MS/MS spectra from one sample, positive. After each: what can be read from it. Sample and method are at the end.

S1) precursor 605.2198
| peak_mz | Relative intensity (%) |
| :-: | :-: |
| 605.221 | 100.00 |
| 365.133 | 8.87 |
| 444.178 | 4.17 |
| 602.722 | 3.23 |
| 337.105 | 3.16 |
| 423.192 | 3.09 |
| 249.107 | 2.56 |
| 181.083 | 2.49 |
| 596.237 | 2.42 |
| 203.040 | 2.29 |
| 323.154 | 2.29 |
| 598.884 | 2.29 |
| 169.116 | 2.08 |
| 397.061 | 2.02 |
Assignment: Composition C28H38NaO13+; not identified further. This scan alone may not settle the call. RT 2.5 min.

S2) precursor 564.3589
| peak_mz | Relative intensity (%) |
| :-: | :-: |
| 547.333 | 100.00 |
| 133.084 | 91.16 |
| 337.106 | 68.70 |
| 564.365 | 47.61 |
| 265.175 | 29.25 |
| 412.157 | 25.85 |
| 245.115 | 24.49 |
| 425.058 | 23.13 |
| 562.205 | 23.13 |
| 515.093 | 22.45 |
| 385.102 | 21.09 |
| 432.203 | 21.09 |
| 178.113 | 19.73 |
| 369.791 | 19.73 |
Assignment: Composition C24H54NO13+; not identified further. This scan alone may not settle the call. Much of the strong signal is not assigned to this ion. RT 2.6 min.

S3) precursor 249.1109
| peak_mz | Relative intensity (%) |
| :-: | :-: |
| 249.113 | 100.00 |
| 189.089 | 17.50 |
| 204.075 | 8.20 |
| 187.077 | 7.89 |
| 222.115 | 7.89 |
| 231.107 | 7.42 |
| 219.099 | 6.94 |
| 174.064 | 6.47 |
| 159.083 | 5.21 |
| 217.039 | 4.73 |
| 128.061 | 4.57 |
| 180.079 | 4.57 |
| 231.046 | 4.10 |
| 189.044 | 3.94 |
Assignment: Composition C14H17O4+; not identified further. This scan alone may not settle the call. RT 2.5 min.

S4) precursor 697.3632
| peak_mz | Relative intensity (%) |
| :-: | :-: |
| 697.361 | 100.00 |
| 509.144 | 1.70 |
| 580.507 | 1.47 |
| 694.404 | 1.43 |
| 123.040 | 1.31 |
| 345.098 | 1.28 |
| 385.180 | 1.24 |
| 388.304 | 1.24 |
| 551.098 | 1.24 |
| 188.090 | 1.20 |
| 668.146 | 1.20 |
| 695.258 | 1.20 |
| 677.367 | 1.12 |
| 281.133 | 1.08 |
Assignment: Tentative composition C30H58NaO16+. This ion alone may not settle the call. RT 2.7 min.

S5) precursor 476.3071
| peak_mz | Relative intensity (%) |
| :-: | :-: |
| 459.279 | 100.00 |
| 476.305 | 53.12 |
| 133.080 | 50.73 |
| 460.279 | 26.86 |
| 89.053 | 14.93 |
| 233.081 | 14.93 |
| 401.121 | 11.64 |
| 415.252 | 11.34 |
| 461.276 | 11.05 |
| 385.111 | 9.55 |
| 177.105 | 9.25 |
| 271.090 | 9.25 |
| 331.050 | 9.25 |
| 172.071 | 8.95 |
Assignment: Likely decaethylene glycol, OCCOCCOCCOCCOCCOCCOCCOCCOCCOCCO (C20H42O11, [M+NH4]+). This scan alone may not settle the call. RT 2.5 min.
Structure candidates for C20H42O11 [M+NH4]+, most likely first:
  decaethylene glycol, OCCOCCOCCOCCOCCOCCOCCOCCOCCOCCO (0.79)
  COC(COCCOCCOCCOCCOCCOCCOCCOCCO)OC (0.03)
  other (0.18)
Peak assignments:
  476.305 C20H46NO11+ (precursor)
  459.279 C20H43O11+
  415.252 C18H39O10+ (piece *OCCOCCOCCOCCOCCOCCOCCOCCOCCO)
  233.081 C13H13O4+

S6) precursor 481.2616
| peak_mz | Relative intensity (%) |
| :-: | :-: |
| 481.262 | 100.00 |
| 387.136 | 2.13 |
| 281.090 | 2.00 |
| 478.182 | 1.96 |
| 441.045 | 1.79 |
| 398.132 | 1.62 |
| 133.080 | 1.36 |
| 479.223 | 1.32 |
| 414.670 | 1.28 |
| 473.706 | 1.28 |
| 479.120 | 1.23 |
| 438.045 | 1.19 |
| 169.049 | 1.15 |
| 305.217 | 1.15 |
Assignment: Composition C20H42NaO11+; not identified further. This ion alone may not settle the call. RT 2.5 min.

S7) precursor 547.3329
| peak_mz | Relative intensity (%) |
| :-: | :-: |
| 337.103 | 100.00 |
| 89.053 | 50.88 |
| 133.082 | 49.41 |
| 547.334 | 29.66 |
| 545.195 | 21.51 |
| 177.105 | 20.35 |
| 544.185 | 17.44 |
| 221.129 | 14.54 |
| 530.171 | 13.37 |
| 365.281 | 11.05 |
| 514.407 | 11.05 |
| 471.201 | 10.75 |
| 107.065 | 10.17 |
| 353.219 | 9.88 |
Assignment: Tentative composition C24H51O13+. This scan alone may not settle the call. Much of the strong signal is not assigned to this ion. RT 2.6 min.

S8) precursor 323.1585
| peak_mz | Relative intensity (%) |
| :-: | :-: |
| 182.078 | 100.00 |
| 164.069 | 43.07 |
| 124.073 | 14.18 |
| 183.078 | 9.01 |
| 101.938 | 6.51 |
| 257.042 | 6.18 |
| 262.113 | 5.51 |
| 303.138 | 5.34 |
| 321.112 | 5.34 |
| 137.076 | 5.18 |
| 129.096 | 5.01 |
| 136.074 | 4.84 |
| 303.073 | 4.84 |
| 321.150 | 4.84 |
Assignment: Tentative composition C16H23N2O5+. The call may need more than this one scan. Much of the strong signal is not assigned to this ion. RT 2.6 min.

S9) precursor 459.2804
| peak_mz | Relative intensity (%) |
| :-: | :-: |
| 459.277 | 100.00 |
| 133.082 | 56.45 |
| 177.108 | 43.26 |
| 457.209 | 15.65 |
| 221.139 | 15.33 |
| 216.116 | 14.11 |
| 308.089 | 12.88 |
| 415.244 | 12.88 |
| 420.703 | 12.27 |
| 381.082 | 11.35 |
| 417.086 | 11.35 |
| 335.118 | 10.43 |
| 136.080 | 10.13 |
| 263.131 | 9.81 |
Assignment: Composition C20H43O11+; not identified further. This scan alone may not settle the call. Much of the strong signal is not assigned to this ion. RT 2.5 min.

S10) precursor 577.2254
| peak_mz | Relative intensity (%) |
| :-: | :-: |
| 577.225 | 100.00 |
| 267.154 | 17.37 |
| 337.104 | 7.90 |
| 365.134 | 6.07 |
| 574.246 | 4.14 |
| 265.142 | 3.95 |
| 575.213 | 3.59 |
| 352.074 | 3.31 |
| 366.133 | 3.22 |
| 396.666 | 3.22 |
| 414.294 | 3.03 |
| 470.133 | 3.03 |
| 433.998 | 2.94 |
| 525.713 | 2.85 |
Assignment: Likely formula C27H38O12 ([M+Na]+, ion C27H38NaO12+). This ion alone may not settle the call. RT 2.7 min.
Peak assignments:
  577.225 C27H38NaO12+ (precursor)
  365.134 C20H22NaO5+
  337.104 C18H18NaO5+
  267.154 C13H24NaO4+

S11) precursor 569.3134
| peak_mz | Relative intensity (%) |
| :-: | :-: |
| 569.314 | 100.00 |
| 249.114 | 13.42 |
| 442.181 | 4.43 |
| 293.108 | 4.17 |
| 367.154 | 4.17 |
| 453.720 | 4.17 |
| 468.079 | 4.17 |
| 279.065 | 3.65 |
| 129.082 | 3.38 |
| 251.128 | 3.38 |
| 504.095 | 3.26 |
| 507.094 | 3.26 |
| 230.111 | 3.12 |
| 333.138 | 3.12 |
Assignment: Tentative composition C24H50NaO13+. This ion alone may not settle the call. RT 2.6 min.

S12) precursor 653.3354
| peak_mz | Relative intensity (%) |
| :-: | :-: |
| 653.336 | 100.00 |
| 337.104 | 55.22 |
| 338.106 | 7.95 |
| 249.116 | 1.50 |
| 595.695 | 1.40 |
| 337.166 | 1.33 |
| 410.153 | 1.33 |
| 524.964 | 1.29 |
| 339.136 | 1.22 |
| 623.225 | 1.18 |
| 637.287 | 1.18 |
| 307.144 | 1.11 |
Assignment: Likely formula C28H54O15 ([M+Na]+, ion C28H54NaO15+). This ion alone may not settle the call. RT 2.6 min.

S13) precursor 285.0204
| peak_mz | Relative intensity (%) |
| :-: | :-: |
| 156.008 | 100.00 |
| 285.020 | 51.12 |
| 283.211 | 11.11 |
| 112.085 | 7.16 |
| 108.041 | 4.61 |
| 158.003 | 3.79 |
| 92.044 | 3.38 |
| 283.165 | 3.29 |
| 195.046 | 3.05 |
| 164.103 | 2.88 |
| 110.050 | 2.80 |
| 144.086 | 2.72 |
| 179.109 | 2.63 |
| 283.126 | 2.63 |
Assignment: [M+H]+ of C10H9ClN4O2S; best candidate, uncertain: Sulfachloropyridazine, Nc1ccc(S(=O)(=O)Nc2ccc(Cl)nn2)cc1. Likely class: Benzene and substituted derivatives. RT 2.6 min.
Structure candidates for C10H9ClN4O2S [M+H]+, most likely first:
  Sulfachloropyridazine, Nc1ccc(S(=O)(=O)Nc2ccc(Cl)nn2)cc1 (0.58)
  Sulfaclozine, Nc1ccc(S(=O)(=O)Nc2cncc(Cl)n2)cc1 (0.30)
  sulfachlorpyrazine, Nc1ccc(S(=O)(=O)Nc2cnc(Cl)cn2)cc1 (0.03)
  other (0.09)

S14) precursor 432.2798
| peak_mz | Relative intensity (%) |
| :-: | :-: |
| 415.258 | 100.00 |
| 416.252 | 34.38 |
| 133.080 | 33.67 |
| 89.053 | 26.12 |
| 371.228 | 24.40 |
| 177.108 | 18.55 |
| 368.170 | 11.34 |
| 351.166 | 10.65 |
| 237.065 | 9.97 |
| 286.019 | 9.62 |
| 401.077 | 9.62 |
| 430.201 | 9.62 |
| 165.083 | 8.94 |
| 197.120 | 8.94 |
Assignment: Tentative composition C18H42NO10+. This ion alone may not settle the call. RT 2.5 min.

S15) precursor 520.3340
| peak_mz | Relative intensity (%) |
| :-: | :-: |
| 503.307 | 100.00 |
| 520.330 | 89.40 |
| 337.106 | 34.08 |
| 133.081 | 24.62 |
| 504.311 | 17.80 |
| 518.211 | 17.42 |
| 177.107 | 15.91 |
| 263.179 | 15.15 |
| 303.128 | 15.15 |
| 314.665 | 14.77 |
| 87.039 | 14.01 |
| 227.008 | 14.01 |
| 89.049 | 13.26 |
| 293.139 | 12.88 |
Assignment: Tentative composition C22H50NO12+. This scan alone may not settle the call. RT 2.6 min.

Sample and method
Source: Homo sapiens
Instrument: maXis
Material: feces
Clinical group: healthy
Project: DrugMetabolism
MassIVE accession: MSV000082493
